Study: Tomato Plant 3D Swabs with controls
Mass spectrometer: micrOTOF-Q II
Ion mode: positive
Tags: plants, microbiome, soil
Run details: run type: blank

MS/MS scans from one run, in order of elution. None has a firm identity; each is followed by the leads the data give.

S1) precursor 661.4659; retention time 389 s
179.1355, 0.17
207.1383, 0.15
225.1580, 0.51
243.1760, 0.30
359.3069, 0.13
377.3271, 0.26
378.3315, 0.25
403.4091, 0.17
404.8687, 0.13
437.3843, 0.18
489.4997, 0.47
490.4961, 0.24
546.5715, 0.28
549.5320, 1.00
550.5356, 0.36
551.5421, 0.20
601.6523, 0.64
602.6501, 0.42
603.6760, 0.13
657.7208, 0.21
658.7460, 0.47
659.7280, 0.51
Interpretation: Tentative composition C37H66NaO8+. A better scan would help confirm this.

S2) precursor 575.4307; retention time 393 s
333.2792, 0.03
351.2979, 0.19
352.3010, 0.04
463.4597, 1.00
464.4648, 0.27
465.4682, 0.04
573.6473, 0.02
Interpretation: Tentative composition C33H60NaO6+. A better scan would help confirm this.

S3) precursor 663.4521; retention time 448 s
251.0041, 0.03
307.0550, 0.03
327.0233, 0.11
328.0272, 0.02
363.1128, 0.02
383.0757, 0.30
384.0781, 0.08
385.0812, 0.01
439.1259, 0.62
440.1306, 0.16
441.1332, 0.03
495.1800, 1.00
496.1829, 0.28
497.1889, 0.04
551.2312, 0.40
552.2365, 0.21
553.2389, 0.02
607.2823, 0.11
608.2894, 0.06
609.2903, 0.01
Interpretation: Tentative composition C42H64O4P+. A better scan would help confirm this. Much of the strong signal is not assigned to this ion.

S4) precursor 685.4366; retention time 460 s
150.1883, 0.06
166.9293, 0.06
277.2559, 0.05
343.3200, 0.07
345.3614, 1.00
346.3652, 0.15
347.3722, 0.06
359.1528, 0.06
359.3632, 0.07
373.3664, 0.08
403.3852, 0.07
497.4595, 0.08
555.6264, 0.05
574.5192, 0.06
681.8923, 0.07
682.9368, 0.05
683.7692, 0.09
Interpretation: Tentative composition C42H63NaO4P+. This ion alone may not settle the call.

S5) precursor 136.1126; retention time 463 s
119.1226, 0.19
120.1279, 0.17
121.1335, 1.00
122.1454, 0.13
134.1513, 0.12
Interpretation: The ion is C9H14N+. A better scan would help confirm this.

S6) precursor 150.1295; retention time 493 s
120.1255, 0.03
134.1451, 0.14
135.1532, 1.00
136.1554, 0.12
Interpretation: Tentative composition C10H16N+. A better scan would help confirm this.

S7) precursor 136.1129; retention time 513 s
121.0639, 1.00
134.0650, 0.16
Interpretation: Tentative composition C9H14N+. A better scan would help confirm this.

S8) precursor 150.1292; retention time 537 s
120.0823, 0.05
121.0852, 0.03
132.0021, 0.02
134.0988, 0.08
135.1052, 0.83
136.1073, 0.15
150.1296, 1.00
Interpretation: Tentative composition C10H16N+. A better scan would help confirm this.
Peak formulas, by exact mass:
120.0823 C8H10N+ (C2H6 lost)
134.0988 C9H12N+ (CH4 lost)
150.1296 C10H16N+ (precursor)
